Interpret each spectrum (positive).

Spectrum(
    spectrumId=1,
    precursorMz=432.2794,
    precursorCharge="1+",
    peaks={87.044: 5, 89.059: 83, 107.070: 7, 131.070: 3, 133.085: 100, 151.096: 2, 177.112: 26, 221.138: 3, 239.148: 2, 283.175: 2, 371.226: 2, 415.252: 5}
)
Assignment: [M+NH4]+ of C18H38O10, probably Nonaethylene glycol, OCCOCCOCCOCCOCCOCCOCCOCCOCCO. Class: Organooxygen compounds. Estimated probability 0.88. RT 3.4 min.
Assigned peaks: 87.044 = C4H7O2+ | 89.059 = C4H9O2+ from *CCOCCO | 107.070 = C4H11O3+ from *OCCOCCO | 133.085 = C6H13O3+ from *CCOCCOCCO | 177.112 = C8H17O4+ from *CCOCCOCCOCCO | 415.252 = C18H39O10+ (loss of NH3)
Possible structures for C18H38O10 [M+NH4]+ (probability): 88% Nonaethylene glycol, OCCOCCOCCOCCOCCOCCOCCOCCOCCO | 12% not listed

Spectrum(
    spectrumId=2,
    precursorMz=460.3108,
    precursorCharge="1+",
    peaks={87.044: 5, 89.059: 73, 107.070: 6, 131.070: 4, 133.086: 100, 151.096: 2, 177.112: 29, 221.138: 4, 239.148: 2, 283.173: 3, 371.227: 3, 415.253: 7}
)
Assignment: Tentatively PEG-10EO, CCOCCOCCOCCOCCOCCOCCOCCOCCOCCO (C20H42O10, [M+NH4]+). Class: Organooxygen compounds. Estimated probability 0.54. RT 3.4 min.
Assigned peaks: 87.044 = C4H7O2+ | 89.059 = C4H9O2+ | 107.070 = C4H11O3+ | 131.070 = C6H11O3+ | 133.086 = C6H13O3+ | 177.112 = C8H17O4+ | 221.138 = C10H21O5+ | 415.253 = C18H39O10+ (loss of C2H7N)
Possible structures for C20H42O10 [M+NH4]+ (probability): 54% PEG-10EO, CCOCCOCCOCCOCCOCCOCCOCCOCCOCCO | 46% not listed

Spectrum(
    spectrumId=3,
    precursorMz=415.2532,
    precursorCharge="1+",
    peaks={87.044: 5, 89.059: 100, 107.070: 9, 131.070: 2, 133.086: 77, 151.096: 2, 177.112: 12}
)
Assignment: Tentatively Nonaethylene glycol, OCCOCCOCCOCCOCCOCCOCCOCCOCCO (C18H38O10, [M+H]+). Class: Organooxygen compounds. Estimated probability 0.59. RT 3.5 min.
Assigned peaks: 87.044 = C4H7O2+ | 89.059 = C4H9O2+ | 107.070 = C4H11O3+ | 133.086 = C6H13O3+ | 177.112 = C8H17O4+
Possible structures for C18H38O10 [M+H]+ (probability): 59% Nonaethylene glycol, OCCOCCOCCOCCOCCOCCOCCOCCOCCO | 41% not listed

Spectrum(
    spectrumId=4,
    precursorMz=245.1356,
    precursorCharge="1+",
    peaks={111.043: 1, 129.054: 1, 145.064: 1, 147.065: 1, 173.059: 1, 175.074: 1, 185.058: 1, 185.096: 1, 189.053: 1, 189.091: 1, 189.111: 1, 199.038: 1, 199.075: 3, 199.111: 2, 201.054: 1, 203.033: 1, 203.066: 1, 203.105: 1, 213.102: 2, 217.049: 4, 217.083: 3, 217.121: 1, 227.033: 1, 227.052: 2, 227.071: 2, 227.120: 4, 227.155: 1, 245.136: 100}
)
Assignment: The ion is C10H22NaO5+. Another ion of the same compound would help confirm this. RT 3.5 min.

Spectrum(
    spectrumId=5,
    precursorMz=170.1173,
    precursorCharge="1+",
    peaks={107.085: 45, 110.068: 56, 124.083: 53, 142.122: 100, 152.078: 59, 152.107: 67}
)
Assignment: C9H16NO2+; most likely C9H15NO2 as [M+H]+. No structure assigned. Estimated probability 0.76. RT 3.5 min.
Assigned peaks: 107.085 = C8H11+ (loss of CH5NO2) | 142.122 = C8H16NO+ (loss of CO) | 152.107 = C9H14NO+ (loss of H2O)

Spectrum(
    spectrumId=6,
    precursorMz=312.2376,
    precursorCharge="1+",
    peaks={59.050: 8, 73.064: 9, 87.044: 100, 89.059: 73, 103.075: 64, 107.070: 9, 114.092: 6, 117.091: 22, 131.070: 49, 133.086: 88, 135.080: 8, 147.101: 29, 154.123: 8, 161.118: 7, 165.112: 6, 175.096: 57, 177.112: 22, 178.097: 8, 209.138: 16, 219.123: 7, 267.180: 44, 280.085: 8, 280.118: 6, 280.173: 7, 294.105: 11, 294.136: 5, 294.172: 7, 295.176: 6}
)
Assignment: C14H34NO6+; most likely C14H30O6 as [M+NH4]+. No structure assigned. Estimated probability 0.72. RT 3.5 min.
Assigned peaks: 59.050 = C3H7O+ | 73.064 = C4H9O+ | 87.044 = C4H7O2+ | 89.059 = C4H9O2+ | 103.075 = C5H11O2+ | 107.070 = C4H11O3+ | 117.091 = C6H13O2+ | 131.070 = C6H11O3+ | 133.086 = C6H13O3+ | 135.080 = C9H11O+ | 147.101 = C7H15O3+ | 154.123 = C9H16NO+ | 161.118 = C8H17O3+ | 165.112 = C7H17O4+ | 209.138 = C9H21O5+ | 267.180 = C12H27O6+ (loss of C2H7N)

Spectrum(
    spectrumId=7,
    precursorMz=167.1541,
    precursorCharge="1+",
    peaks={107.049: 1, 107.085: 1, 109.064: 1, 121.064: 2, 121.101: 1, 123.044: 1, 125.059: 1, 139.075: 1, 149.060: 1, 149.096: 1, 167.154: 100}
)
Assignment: The ion is C10H19N2+. A better scan would help confirm this. RT 3.6 min.

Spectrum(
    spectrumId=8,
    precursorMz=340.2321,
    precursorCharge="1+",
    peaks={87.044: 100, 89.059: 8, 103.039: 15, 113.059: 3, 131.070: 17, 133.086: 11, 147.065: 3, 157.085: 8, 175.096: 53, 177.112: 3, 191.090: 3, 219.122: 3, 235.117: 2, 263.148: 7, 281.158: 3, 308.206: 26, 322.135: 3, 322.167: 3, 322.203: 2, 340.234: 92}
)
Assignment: Ion formula probably C15H34NO7+. A better scan would help confirm this. Estimated probability 0.75. RT 3.6 min.
Assigned peaks: 87.044 = C4H7O2+ | 89.059 = C4H9O2+ | 103.039 = C4H7O3+ | 131.070 = C6H11O3+ | 133.086 = C6H13O3+ | 157.085 = C8H13O3+ | 175.096 = C8H15O4+ | 263.148 = C12H23O6+ (loss of C3H11NO) | 308.206 = C14H30NO6+ (loss of CH4O) | 340.234 = C15H34NO7+ precursor

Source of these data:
Source given for the study: environmental samples
MS platform: LTQ Orbitrap Elite
Material: sea spray aerosol on filter
Study: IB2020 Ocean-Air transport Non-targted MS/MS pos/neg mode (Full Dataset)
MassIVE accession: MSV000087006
